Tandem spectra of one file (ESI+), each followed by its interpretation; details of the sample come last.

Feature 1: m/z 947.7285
vs > 50 %: 485.3575 [C29H50NaO4+]
s 15–50 %: 484.3520, 486.3633
m 4–15 %: 339.2914, 483.3596, 487.3665, 539.3244
Identity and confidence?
Best ion formula, uncertain: C58H100NaO8+. Another ion of the same compound would help confirm this. Confidence 0.67. Retention time: 5.6 min.

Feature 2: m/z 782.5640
vs > 50 %: 184.0732
m 4–15 %: 146.9812 [C2H5NaO4P+], 147.1217, 185.0786, 238.2535, 256.2612, 267.1786, 357.2972 [C21H41O4+], 540.4764, 560.3499, 577.5236, 599.5027 [C39H67O4+], 600.4999, 723.5013
What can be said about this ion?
Best ion formula, uncertain: C42H82NNaO8P+. Likely class: Glycerophospholipids. Confidence 0.56. Retention time: 5.8 min.

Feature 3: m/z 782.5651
vs > 50 %: 184.0733
s 15–50 %: 146.9822
m 4–15 %: 86.0971, 283.2654, 421.2454 [C22H39NaO4P+], 510.4925, 577.5212, 599.5078, 600.4872, 665.4533, 723.4925 [C39H73NaO8P+ (loss of C3H9N)], 724.5014, 782.5663 [C42H82NNaO8P+ precursor]
What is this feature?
Best ion formula, uncertain: C42H82NNaO8P+. Confidence 0.84. Retention time: 6.1 min.

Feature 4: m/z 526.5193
vs > 50 %: 282.2782 [C18H36NO+], 300.2887 [C18H38NO2+]
s 15–50 %: 184.0743, 264.2694, 270.2784 [C17H36NO+], 283.2831, 301.2925
m 4–15 %: 104.1005, 252.2709, 265.2477, 268.2618 [C17H34NO+], 271.2836, 341.3041 [C21H41O3+], 524.3749
What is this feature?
Best ion formula, uncertain: C33H68NO3+. Confidence 0.60. Retention time: 6.2 min.

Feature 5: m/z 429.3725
vs > 50 %: 165.0905 [C10H13O2+]
s 15–50 %: 149.0954 [C10H13O+], 163.1104 [C11H15O+], 177.0903 [C11H13O2+], 191.1061 [C12H15O2+], 205.1217 [C13H17O2+]
m 4–15 %: 109.1001 [C8H13+], 137.0955 [C9H13O+], 166.0938, 175.1119 [C12H15O+], 187.1125, 206.1243, 219.1377 [C14H19O2+], 233.1526 [C15H21O2+]
Which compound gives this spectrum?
C29H49O2+; most likely C29H48O2 as [M+H]+. No structure assigned. Likely class: Prenol lipids. Confidence 0.72. Retention time: 6.4 min.
Candidates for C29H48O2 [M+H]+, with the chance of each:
  0.30 C=C(C)CCCC(C)CCCC(C)CCCC1(C)CCc2c(C)c(O)c(C)c(C)c2O1
  0.03 C=C(C)C(CCC(C)CCCC(C)C)CCC1(C)CCc2c(C)c(O)c(C)c(C)c2O1
  0.67 not listed

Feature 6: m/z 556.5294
vs > 50 %: 264.2685 [C18H34N+]
s 15–50 %: 252.2701, 265.2686, 282.2792, 300.2875 [C18H38NO2+]
m 4–15 %: 253.2737, 256.2623 [C16H34NO+], 266.2693, 283.2803, 301.2922, 318.3003, 520.5065 [C34H66NO2+ (loss of 2 H2O)], 538.5192, 539.5215
Which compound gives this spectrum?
A weak lead: Cer 34:0;O3, C34H69NO4, [M+H]+. Confidence 0.58. Retention time: 6.6 min.

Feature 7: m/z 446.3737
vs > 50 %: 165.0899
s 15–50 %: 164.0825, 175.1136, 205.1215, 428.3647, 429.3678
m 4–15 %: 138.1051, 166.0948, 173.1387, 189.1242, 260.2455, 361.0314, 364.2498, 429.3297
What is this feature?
Ranked ion formulas (unconfirmed): C27H48N3O2+ (43% of fragment height). If right, neutral C27H47N3O2, [M+H]+. Under C27H48N3O2+: fragments: 205.1215 C13H17O2+, 165.0899 C10H13O2+. Retention time: 6.6 min.

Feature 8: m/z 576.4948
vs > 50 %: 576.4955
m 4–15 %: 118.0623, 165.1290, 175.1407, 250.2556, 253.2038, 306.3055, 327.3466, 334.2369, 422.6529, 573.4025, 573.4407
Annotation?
Composition C34H67NNaO4+; not identified further. Another ion of the same compound would help confirm this. Retention time: 6.6 min.

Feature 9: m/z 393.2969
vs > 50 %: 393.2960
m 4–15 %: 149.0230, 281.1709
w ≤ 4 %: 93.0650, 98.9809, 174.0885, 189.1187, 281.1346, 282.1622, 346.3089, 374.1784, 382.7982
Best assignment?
Best ion formula, uncertain: C22H42NaO4+. Retention time: 6.8 min.

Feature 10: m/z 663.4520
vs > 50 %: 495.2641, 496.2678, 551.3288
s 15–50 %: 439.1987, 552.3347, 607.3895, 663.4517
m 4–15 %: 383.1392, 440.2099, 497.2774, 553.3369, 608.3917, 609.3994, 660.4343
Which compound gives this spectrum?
[M+H]+ of C42H63O4P; probably Tris(2,4-di-tert-butylphenyl)phosphate, CC(C)(C)c1ccc(OP(=O)(Oc2ccc(C(C)(C)C)cc2C(C)(C)C)Oc2ccc(C(C)(C)C)cc2C(C)(C)C)c(C(C)(C)C)c1 or a near isomer. Retention time: 6.8 min.

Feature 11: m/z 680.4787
vs > 50 %: 495.2656 [C30H40O4P+], 551.3281 [C34H48O4P+], 607.3888 [C38H56O4P+ (loss of C4H11N)]
s 15–50 %: 439.2036, 496.2700, 552.3319, 608.3919, 663.4517 [C42H64O4P+ (loss of NH3)]
m 4–15 %: 142.9385, 440.2095, 497.2759, 553.3360, 609.4006, 664.4548
What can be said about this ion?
Likely Tris(2,4-di-tert-butylphenyl)phosphate, CC(C)(C)c1ccc(OP(=O)(Oc2ccc(C(C)(C)C)cc2C(C)(C)C)Oc2ccc(C(C)(C)C)cc2C(C)(C)C)c(C(C)(C)C)c1 (C42H63O4P, [M+NH4]+). Likely class: Organic phosphoric acids and derivatives. Confidence 0.79. Retention time: 6.9 min.
Candidates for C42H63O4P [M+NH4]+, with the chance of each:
  0.79 Tris(2,4-di-tert-butylphenyl)phosphate, CC(C)(C)c1ccc(OP(=O)(Oc2ccc(C(C)(C)C)cc2C(C)(C)C)Oc2ccc(C(C)(C)C)cc2C(C)(C)C)c(C(C)(C)C)c1
  0.21 not listed

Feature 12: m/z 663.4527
vs > 50 %: 495.2635 [C30H40O4P+], 551.3283 [C34H48O4P+]
s 15–50 %: 383.1406, 439.2028 [C26H32O4P+], 496.2662, 552.3306, 607.3904 [C38H56O4P+ (loss of C4H8)], 608.3926
m 4–15 %: 327.0767 [C18H16O4P+], 408.2363, 440.2078, 553.3348, 660.4918, 663.4497 [C42H64O4P+ precursor]
What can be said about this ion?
[M+H]+ of C42H63O4P; probably Tris(2,4-di-tert-butylphenyl)phosphate, CC(C)(C)c1ccc(OP(=O)(Oc2ccc(C(C)(C)C)cc2C(C)(C)C)Oc2ccc(C(C)(C)C)cc2C(C)(C)C)c(C(C)(C)C)c1 or a near isomer. Confidence 0.72. Retention time: 6.9 min.
Candidates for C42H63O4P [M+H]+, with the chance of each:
  0.40 Tris(2,4-di-tert-butylphenyl)phosphate, CC(C)(C)c1ccc(OP(=O)(Oc2ccc(C(C)(C)C)cc2C(C)(C)C)Oc2ccc(C(C)(C)C)cc2C(C)(C)C)c(C(C)(C)C)c1
  0.60 not listed

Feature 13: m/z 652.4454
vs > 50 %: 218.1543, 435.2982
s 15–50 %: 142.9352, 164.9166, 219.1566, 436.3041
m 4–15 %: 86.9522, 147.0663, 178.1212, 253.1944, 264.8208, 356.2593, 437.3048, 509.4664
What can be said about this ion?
Best ion formula, uncertain: C42H58N3O3+. Retention time: 7.0 min.

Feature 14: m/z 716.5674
vs > 50 %: 264.2675 [C18H34N+]
s 15–50 %: 252.2680 [C17H34N+], 265.2707
m 4–15 %: 253.2735, 272.2591, 282.2780 [C18H36NO+], 506.4942, 518.4927 [C34H64NO2+], 519.4998, 520.5035, 536.5048
Identity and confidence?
Probably HexCer 34:1;O3, C40H77NO9, as [M+H]+. Confidence 0.71. Retention time: 7.4 min.

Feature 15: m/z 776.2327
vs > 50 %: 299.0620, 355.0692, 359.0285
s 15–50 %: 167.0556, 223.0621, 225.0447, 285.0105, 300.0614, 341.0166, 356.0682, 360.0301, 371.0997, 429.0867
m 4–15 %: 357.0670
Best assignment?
Likely siloxane background ion. Confidence 0.95. Retention time: 7.4 min.

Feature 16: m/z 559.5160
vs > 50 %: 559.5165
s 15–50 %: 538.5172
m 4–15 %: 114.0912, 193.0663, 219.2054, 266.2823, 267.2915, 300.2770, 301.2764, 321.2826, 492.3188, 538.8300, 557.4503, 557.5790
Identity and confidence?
Best ion formula, uncertain: C34H68N2NaO2+. Another ion of the same compound would help confirm this. Retention time: 7.5 min.

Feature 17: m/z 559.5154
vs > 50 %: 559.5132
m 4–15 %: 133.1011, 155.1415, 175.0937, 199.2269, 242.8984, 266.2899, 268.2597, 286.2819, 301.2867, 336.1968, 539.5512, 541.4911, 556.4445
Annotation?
Best ion formula, uncertain: C34H68N2NaO2+. Another ion of the same compound would help confirm this. Retention time: 7.5 min.

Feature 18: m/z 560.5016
vs > 50 %: 264.2670 [C18H34N+]
s 15–50 %: 282.2806
m 4–15 %: 252.2646, 546.5283, 560.5046 [C36H66NO3+ precursor]
What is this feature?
A weak lead: Cer 36:4;O2, C36H65NO3, [M+H]+. This scan alone may not settle the call. Confidence 0.55. Retention time: 7.6 min.

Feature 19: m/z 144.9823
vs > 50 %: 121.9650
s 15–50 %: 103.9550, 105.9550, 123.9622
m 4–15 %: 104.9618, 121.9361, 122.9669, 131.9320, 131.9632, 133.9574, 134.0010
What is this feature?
Likely inorganic or metal-containing ion. Confidence 0.80. Retention time: 7.8 min.

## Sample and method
Source: Mus musculus
Instrument: impact
Material: feces
Genotype: ApoE knockout
Project: ApoE-Knockout Mice Hypoxia Antibiotics
